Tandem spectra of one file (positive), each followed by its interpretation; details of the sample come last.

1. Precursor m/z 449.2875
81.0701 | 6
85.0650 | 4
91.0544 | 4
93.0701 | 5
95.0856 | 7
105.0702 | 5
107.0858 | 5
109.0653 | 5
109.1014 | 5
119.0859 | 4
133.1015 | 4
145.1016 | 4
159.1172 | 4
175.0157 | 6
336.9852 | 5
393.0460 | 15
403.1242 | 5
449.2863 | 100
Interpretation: Ion formula C24H42NaO6+; adduct and structure open. This ion alone may not settle the call. (p = 0.98). Observed at 10.5 min.
Peak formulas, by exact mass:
- 449.2863 C24H42NaO6+ (precursor)
- 159.1172 C12H15+
- 145.1016 C11H13+
- 133.1015 C10H13+
- 119.0859 C9H11+
- 109.1014 C8H13+
- 109.0653 C7H9O+
- 107.0858 C8H11+
- 105.0702 C8H9+
- 95.0856 C7H11+
- 93.0701 C7H9+
- 91.0544 C7H7+
- 85.0650 C5H9O+
- 81.0701 C6H9+

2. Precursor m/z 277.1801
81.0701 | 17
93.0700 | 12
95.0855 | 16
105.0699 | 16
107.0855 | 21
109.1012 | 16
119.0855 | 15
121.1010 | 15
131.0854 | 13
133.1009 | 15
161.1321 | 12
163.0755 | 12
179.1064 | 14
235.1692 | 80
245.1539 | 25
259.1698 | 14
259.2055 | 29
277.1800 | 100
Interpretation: C17H25O3+; most likely C17H24O3 as [M+H]+. No structure assigned. (p = 0.79). Observed at 10.5 min.
Peak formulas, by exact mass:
- 277.1800 C17H25O3+ (precursor)
- 259.1698 C17H23O2+ loss of H2O
- 245.1539 C16H21O2+ loss of CH4O
- 235.1692 C15H23O2+ loss of C2H2O
- 179.1064 C11H15O2+ loss of C6H10O
- 163.0755 C10H11O2+
- 161.1321 C12H17+
- 133.1009 C10H13+
- 131.0854 C10H11+
- 121.1010 C9H13+
- 119.0855 C9H11+
- 109.1012 C8H13+
- 107.0855 C8H11+
- 105.0699 C8H9+
- 95.0855 C7H11+
- 93.0700 C7H9+
- 81.0701 C6H9+

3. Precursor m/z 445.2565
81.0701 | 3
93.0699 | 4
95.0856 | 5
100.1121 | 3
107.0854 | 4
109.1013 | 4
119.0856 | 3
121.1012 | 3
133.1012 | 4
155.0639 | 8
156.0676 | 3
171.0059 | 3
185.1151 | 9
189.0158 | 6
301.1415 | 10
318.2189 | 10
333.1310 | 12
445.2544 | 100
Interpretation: Tentative composition C24H38NaO6+. (p = 0.81). Observed at 10.5 min.
Peak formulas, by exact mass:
- 445.2544 C24H38NaO6+ (precursor)
- 333.1310 C16H22NaO6+
- 318.2189 C20H30O3+•
- 301.1415 C16H22NaO4+
- 189.0158 C8H6NaO4+
- 185.1151 C8H18NaO3+
- 133.1012 C10H13+
- 121.1012 C9H13+
- 119.0856 C9H11+
- 109.1013 C8H13+
- 107.0854 C8H11+
- 95.0856 C7H11+
- 93.0699 C7H9+
- 81.0701 C6H9+

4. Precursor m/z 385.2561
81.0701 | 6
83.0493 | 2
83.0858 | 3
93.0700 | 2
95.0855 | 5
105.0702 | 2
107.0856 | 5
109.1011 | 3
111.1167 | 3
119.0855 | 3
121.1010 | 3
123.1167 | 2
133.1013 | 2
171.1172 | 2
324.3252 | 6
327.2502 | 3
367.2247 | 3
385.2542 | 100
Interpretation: Tentative composition C19H38NaO6+. This ion alone may not settle the call. (p = 0.73). Observed at 10.6 min.
Peak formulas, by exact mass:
- 385.2542 C19H38NaO6+ (precursor)
- 327.2502 C17H36NaO4+ loss of C2H2O2
- 171.1172 C13H15+
- 133.1013 C10H13+
- 123.1167 C9H15+
- 121.1010 C9H13+
- 119.0855 C9H11+
- 111.1167 C8H15+
- 109.1011 C8H13+
- 107.0856 C8H11+
- 105.0702 C8H9+
- 95.0855 C7H11+
- 93.0700 C7H9+
- 83.0858 C6H11+
- 83.0493 C5H7O+
- 81.0701 C6H9+

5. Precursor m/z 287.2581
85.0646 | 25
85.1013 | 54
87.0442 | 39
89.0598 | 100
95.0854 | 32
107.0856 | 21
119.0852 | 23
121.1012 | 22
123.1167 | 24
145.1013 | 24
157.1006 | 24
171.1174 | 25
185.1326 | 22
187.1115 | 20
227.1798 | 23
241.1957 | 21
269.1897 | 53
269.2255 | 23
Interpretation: Tentative composition C17H35O3+. (p = 0.58). Observed at 10.6 min.
Peak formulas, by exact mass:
- 123.1167 C9H15+
- 121.1012 C9H13+
- 119.0852 C9H11+
- 107.0856 C8H11+
- 95.0854 C7H11+
- 87.0442 C4H7O2+
- 85.1013 C6H13+
- 85.0646 C5H9O+

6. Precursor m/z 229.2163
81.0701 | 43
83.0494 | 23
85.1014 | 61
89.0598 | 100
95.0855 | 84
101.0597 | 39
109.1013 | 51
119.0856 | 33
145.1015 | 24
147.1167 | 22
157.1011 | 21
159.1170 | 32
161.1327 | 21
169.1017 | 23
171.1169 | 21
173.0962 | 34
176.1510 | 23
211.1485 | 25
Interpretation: C14H29O2+; most likely C14H28O2 as [M+H]+. No structure assigned. Observed at 10.6 min.

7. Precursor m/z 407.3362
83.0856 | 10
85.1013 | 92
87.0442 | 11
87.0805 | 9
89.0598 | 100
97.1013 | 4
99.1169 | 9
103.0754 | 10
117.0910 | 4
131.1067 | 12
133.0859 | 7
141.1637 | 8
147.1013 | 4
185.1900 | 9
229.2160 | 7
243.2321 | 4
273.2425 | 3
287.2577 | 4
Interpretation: [M+H]+ of C22H46O6; a weak lead is Laureth-5, CCCCCCCCCCCCOCCOCCOCCOCCOCCO or something close to it. Class: Organooxygen compounds. (p = 0.50). Observed at 10.8 min.
Peak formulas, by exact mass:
- 243.2321 C15H31O2+
- 229.2160 C14H29O2+
- 185.1900 C12H25O+
- 141.1637 C10H21+
- 131.1067 C7H15O2+
- 117.0910 C6H13O2+
- 103.0754 C5H11O2+
- 99.1169 C7H15+
- 87.0805 C5H11O+
- 87.0442 C4H7O2+
- 85.1013 C6H13+
- 83.0856 C6H11+

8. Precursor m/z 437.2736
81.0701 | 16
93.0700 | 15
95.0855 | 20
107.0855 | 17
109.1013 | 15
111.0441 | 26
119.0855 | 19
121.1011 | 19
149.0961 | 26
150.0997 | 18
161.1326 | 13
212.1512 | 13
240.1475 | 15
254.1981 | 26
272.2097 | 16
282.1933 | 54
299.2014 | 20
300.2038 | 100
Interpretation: Small ions: 161.1326 C12H17+, 149.0961 C10H13O+, 121.1011 C9H13+, 119.0855 C9H11+, 111.0441 C6H7O2+, 109.1013 C8H13+, 107.0855 C8H11+, 95.0855 C7H11+, 93.0700 C7H9+, 81.0701 C6H9+. Observed at 11.0 min.

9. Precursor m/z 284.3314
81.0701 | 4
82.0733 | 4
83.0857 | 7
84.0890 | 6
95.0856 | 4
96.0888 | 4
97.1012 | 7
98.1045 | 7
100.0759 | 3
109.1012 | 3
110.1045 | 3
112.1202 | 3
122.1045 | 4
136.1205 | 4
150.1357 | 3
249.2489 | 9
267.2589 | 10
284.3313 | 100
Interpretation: Small ions: 83.0857 C6H11+, 81.0701 C6H9+. Observed at 11.2 min.

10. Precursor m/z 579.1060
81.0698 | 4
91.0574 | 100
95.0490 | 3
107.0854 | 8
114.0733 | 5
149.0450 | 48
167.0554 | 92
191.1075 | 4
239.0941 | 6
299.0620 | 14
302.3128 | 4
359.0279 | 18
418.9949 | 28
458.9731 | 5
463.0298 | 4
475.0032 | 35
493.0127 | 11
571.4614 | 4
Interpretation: Likely siloxane background ion. (p = 0.95). Observed at 11.3 min.

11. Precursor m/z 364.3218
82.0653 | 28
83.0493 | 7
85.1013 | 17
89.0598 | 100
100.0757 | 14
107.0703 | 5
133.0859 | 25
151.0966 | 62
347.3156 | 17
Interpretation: Ion formula C23H42NO2+; adduct and structure open. A better scan would help confirm this. (p = 0.96). Observed at 11.4 min.
Peak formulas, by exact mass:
- 100.0757 C5H10NO+
- 85.1013 C6H13+
- 83.0493 C5H7O+
- 82.0653 C5H8N+

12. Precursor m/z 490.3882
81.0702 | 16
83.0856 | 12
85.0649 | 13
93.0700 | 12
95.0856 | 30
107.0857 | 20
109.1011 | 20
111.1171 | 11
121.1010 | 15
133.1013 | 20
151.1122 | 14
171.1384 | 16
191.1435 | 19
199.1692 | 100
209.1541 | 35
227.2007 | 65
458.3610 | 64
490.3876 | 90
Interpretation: Neutral losses: CH4O to 458.3610. Small ions: 171.1384 C10H19O2+, 151.1122 C10H15O+, 133.1013 C10H13+, 121.1010 C9H13+, 111.1171 C8H15+, 109.1011 C8H13+, 107.0857 C8H11+, 95.0856 C7H11+, 93.0700 C7H9+, 85.0649 C5H9O+, 83.0856 C6H11+, 81.0702 C6H9+. Observed at 11.5 min.

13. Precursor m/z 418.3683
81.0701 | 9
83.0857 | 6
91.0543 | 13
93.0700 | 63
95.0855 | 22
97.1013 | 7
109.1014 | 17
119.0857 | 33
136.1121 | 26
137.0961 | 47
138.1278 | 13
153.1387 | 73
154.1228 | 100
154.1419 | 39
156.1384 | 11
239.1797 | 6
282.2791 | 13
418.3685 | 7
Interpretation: Tentative composition C27H48NO2+. (p = 0.88). Observed at 11.7 min.
Peak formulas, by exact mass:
- 418.3685 C27H48NO2+ (precursor)
- 282.2791 C18H36NO+
- 156.1384 C9H18NO+
- 154.1228 C9H16NO+
- 138.1278 C9H16N+
- 137.0961 C9H13O+
- 136.1121 C9H14N+
- 119.0857 C9H11+
- 109.1014 C8H13+
- 97.1013 C7H13+
- 95.0855 C7H11+
- 93.0700 C7H9+
- 91.0543 C7H7+
- 83.0857 C6H11+
- 81.0701 C6H9+

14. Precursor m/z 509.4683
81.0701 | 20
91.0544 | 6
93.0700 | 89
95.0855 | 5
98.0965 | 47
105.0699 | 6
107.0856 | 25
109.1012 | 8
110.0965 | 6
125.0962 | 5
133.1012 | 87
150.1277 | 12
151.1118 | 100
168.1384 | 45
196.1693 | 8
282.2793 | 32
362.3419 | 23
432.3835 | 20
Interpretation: Tentative formulas, best first: C31H61N2O3+ (98% of fragment height). If right, neutral C31H60N2O3, [M+H]+. If C31H61N2O3+: fragments: 432.3835 C28H50NO2+, 362.3419 C24H44NO+, 282.2793 C18H36NO+, 196.1693 C12H22NO+, 168.1384 C10H18NO+, 151.1118 C10H15O+, 150.1277 C10H16N+, 133.1012 C10H13+, 125.0962 C8H13O+, 110.0965 C7H12N+, 109.1012 C8H13+, 107.0856 C8H11+, 105.0699 C8H9+, 98.0965 C6H12N+, 95.0855 C7H11+, 93.0700 C7H9+, 91.0544 C7H7+, 81.0701 C6H9+. Observed at 11.8 min.

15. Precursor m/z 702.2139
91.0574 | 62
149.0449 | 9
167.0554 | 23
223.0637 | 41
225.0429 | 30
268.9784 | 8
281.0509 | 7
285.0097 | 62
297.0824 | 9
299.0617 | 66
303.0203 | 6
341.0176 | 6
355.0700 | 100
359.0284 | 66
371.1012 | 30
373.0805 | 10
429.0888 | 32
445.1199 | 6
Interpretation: Likely siloxane background ion. (p = 0.95). Observed at 12.0 min.

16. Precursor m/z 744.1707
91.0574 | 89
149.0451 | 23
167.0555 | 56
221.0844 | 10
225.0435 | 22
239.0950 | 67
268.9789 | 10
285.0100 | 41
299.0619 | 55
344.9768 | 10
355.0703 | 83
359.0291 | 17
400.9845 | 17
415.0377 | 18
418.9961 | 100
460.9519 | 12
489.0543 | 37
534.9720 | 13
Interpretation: Likely siloxane background ion. (p = 0.95). Observed at 12.5 min.

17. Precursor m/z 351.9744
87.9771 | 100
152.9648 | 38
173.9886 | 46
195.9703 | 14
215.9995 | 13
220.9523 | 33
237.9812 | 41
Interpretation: Likely inorganic or metal-containing ion. (p = 0.80). Observed at 13.0 min.

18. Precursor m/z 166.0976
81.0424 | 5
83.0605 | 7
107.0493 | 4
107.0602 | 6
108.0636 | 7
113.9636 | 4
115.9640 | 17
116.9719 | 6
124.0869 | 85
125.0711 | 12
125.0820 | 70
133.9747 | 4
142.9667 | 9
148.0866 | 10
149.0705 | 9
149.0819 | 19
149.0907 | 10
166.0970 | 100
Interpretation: C8H12N3O+; most likely C8H11N3O as [M+H]+. No structure assigned. Observed at 13.1 min.

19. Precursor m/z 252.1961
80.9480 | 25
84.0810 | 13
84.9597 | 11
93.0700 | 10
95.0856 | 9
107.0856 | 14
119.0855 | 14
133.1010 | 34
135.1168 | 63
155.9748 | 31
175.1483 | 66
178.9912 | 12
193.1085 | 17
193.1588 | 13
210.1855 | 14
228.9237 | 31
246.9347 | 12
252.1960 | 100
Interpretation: Tentative composition C15H26NO2+. (p = 0.87). Observed at 13.1 min.
Peak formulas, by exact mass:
- 252.1960 C15H26NO2+ (precursor)
- 210.1855 C13H24NO+ loss of C2H2O
- 193.1588 C13H21O+ loss of C2H5NO
- 175.1483 C13H19+ loss of C2H7NO2
- 135.1168 C10H15+
- 133.1010 C10H13+
- 119.0855 C9H11+
- 107.0856 C8H11+
- 95.0856 C7H11+
- 93.0700 C7H9+
- 84.0810 C5H10N+

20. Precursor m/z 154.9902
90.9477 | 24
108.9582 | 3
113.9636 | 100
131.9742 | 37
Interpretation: Reads as iron adduct ion (FeC4H7N2O+). (p = 0.92). Observed at 13.5 min.

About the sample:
Source given for the study: environmental samples
Instrument: Q Exactive
Preparation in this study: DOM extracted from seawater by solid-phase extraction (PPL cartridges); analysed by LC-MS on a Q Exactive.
Run details: setting: coral reef; method: Q Exactive LC-MS; material: coral reef seawater dissolved organic matter; extract: solid-phase extraction (PPL)
Dataset: DOM - Curacao Coral Reef
Tags: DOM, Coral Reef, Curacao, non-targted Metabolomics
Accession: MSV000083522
